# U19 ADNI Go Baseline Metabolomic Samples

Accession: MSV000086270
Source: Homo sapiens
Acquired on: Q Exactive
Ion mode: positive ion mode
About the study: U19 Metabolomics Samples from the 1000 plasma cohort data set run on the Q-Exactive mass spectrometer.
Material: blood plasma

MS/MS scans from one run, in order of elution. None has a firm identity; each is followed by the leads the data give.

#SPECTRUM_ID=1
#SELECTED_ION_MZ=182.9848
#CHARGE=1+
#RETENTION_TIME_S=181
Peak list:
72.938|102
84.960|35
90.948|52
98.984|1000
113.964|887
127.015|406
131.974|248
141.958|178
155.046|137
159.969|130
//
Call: Reads as inorganic or metal-containing ion.

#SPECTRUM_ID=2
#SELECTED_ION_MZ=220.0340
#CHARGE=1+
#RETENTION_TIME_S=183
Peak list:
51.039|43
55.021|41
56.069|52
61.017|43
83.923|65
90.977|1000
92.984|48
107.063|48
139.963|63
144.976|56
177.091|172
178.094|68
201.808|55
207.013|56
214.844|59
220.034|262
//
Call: Reads as inorganic or metal-containing ion. A better scan would help confirm this.

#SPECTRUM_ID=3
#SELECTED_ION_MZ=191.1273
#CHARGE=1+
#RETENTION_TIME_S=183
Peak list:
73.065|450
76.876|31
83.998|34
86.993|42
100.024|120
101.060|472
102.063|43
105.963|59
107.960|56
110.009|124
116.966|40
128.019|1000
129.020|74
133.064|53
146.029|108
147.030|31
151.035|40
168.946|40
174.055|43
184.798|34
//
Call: C9H19O4+; most likely C9H18O4 as [M+H]+. No structure assigned. Much of the strong signal is not assigned to this ion.

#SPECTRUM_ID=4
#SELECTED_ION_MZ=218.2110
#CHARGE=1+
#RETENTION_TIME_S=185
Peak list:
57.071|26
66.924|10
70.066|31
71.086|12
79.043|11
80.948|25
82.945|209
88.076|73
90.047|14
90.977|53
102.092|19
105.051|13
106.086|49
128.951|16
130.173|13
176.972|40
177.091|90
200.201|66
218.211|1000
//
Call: Composition C12H28NO2+; not identified further.

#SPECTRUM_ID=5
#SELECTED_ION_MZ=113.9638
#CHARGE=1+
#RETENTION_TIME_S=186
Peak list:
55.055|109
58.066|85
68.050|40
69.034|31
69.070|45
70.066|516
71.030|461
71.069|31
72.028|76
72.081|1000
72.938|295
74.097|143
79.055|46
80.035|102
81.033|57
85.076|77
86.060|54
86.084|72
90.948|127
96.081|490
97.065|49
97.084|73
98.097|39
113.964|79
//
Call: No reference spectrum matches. No confident formula.

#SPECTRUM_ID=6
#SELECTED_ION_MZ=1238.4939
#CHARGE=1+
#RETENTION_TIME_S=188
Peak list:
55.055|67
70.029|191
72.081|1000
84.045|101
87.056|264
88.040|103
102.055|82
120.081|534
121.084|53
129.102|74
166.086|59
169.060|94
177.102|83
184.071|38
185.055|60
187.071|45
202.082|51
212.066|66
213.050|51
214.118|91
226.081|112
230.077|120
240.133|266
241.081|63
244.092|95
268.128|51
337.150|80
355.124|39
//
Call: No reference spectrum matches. No confident formula. By mass alone: 169.060 C7H9N2O3+, 129.102 C6H13N2O+, 120.081 C8H10N+, 102.055 C4H8NO2+, 88.040 C3H6NO2+, 87.056 C3H7N2O+, 84.045 C4H6NO+.

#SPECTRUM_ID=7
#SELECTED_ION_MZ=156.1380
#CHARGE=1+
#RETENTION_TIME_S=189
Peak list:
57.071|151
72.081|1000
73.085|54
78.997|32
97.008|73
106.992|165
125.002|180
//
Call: C9H18NO+; most likely C9H17NO as [M+H]+. No structure assigned.
Annotated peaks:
- m/z 72.081 C4H10N+ (loss of C5H8O)
- m/z 57.071 C4H9+ (loss of C5H9NO)

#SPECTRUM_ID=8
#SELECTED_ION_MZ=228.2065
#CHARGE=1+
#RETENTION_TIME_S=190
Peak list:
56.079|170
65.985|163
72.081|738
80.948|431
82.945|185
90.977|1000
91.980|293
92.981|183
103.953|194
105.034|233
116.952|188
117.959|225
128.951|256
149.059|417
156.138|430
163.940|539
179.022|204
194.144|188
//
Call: Tentative composition C12H26N3O+. A better scan would help confirm this.
